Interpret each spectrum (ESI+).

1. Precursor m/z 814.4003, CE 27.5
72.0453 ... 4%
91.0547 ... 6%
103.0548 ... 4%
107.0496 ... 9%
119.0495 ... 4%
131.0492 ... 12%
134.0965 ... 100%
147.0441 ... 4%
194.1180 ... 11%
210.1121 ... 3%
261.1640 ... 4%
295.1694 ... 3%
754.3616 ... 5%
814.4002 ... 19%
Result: Small ions: 134.0965 C9H12N+, 107.0496 C7H7O+, 91.0547 C7H7+.

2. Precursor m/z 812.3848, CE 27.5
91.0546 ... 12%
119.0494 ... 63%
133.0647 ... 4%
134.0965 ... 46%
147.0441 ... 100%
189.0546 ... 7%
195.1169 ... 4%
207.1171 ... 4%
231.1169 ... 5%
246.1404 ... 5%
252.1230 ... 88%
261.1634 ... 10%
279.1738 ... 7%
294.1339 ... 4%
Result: Tentatively C=C1C(OC(=O)C(OC(C)=O)C(c2ccccc2)N(C)C)CC(OC(C)=O)C2(C)C(OC(C)=O)C(OC(C)=O)C3=C(C)C(OC(C)=O)CC(C(OC(C)=O)C12)C3(C)C or a related isomer (C43H57NO14, [M+H]+). Class: Prenol lipids. Confidence 0.50.
Possible structures for C43H57NO14 [M+H]+ (probability): C=C1C(OC(=O)C(OC(C)=O)C(c2ccccc2)N(C)C)CC(OC(C)=O)C2(C)C(OC(C)=O)C(OC(C)=O)C3=C(C)C(OC(C)=O)CC(C(OC(C)=O)C12)C3(C)C (0.14); something else (0.86)
Peaks: 91.0546: C7H7+; 119.0494: C8H7O+; 134.0965: C9H12N+; 147.0441: C9H7O2+; 189.0546: C11H9O3+; 207.1171: C16H15+; 231.1169: C18H15+; 252.1230: C13H18NO4+; 261.1634: C20H21+; 279.1738: C20H23O+; 294.1339: C15H20NO5+

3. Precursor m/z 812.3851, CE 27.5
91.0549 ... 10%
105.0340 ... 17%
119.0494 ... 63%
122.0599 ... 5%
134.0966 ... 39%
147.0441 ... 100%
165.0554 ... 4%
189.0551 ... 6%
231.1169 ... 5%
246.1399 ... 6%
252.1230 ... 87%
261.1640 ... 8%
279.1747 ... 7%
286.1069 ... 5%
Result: Tentatively C=C1C(OC(=O)C(OC(C)=O)C(c2ccccc2)N(C)C)CC(OC(C)=O)C2(C)C(OC(C)=O)C(OC(C)=O)C3=C(C)C(OC(C)=O)CC(C(OC(C)=O)C12)C3(C)C or a related isomer (C43H57NO14, [M+H]+). Class: Prenol lipids. Confidence 0.50.
Possible structures for C43H57NO14 [M+H]+ (probability): C=C1C(OC(=O)C(OC(C)=O)C(c2ccccc2)N(C)C)CC(OC(C)=O)C2(C)C(OC(C)=O)C(OC(C)=O)C3=C(C)C(OC(C)=O)CC(C(OC(C)=O)C12)C3(C)C (0.14); something else (0.86)
Peaks: 91.0549: C7H7+; 105.0340: C7H5O+; 119.0494: C8H7O+; 122.0599: C7H8NO+; 134.0966: C9H12N+; 147.0441: C9H7O2+; 189.0551: C11H9O3+; 231.1169: C18H15+; 252.1230: C13H18NO4+; 261.1640: C20H21+; 279.1747: C20H23O+; 286.1069: C16H16NO4+

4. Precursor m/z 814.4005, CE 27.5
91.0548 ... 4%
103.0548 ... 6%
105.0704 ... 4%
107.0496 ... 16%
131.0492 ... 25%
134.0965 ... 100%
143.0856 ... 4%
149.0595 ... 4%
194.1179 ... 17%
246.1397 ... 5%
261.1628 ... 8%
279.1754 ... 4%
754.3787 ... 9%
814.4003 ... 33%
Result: Small ions: 134.0965 C9H12N+, 107.0496 C7H7O+, 103.0548 C8H7+.

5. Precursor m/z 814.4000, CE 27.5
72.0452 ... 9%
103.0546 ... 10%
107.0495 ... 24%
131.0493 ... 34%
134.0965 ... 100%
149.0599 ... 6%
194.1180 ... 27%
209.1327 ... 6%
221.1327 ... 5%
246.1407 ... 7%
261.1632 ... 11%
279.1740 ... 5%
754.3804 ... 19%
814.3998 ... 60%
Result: Precursor loses C2H4O2 to 754.3804. Small ions: 134.0965 C9H12N+, 107.0495 C7H7O+, 103.0546 C8H7+.

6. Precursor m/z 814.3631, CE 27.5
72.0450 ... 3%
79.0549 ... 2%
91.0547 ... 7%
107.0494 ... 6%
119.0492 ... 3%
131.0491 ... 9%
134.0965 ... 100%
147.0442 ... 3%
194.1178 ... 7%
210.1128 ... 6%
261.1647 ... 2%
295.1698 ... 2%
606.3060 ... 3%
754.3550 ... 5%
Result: Small ions: 134.0965 C9H12N+, 107.0494 C7H7O+, 91.0547 C7H7+.

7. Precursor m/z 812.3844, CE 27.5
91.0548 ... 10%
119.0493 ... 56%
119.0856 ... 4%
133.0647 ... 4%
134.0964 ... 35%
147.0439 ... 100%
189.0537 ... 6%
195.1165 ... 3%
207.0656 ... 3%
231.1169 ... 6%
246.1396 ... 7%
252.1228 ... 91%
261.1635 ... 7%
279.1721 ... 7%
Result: Tentatively C=C1C(OC(=O)C(OC(C)=O)C(c2ccccc2)N(C)C)CC(OC(C)=O)C2(C)C(OC(C)=O)C(OC(C)=O)C3=C(C)C(OC(C)=O)CC(C(OC(C)=O)C12)C3(C)C or a related isomer (C43H57NO14, [M+H]+). Class: Prenol lipids. Confidence 0.50.
Possible structures for C43H57NO14 [M+H]+ (probability): C=C1C(OC(=O)C(OC(C)=O)C(c2ccccc2)N(C)C)CC(OC(C)=O)C2(C)C(OC(C)=O)C(OC(C)=O)C3=C(C)C(OC(C)=O)CC(C(OC(C)=O)C12)C3(C)C (0.14); something else (0.86)
Peaks: 91.0548: C7H7+; 119.0493: C8H7O+; 134.0964: C9H12N+; 147.0439: C9H7O2+; 231.1169: C18H15+; 252.1228: C13H18NO4+; 261.1635: C20H21+

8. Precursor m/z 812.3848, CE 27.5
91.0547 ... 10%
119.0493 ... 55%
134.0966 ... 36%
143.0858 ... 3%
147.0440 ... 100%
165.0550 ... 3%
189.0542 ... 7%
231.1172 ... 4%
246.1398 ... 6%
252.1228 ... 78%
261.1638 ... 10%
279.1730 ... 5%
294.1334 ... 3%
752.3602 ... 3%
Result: Tentatively C=C1C(OC(=O)C(OC(C)=O)C(c2ccccc2)N(C)C)CC(OC(C)=O)C2(C)C(OC(C)=O)C(OC(C)=O)C3=C(C)C(OC(C)=O)CC(C(OC(C)=O)C12)C3(C)C or a related isomer (C43H57NO14, [M+H]+). Class: Prenol lipids. Confidence 0.50.
Possible structures for C43H57NO14 [M+H]+ (probability): C=C1C(OC(=O)C(OC(C)=O)C(c2ccccc2)N(C)C)CC(OC(C)=O)C2(C)C(OC(C)=O)C(OC(C)=O)C3=C(C)C(OC(C)=O)CC(C(OC(C)=O)C12)C3(C)C (0.14); something else (0.86)
Peaks: 91.0547: C7H7+; 119.0493: C8H7O+; 134.0966: C9H12N+; 147.0440: C9H7O2+; 189.0542: C11H9O3+; 231.1172: C18H15+; 252.1228: C13H18NO4+; 261.1638: C20H21+

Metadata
Species named by the depositors: Taxus wallichiana var. chinensis
Instrument: Q Exactive
Study: Reference metabolome of Taxus wallichiana var. chinensis, several tissues, redundant spectra removed
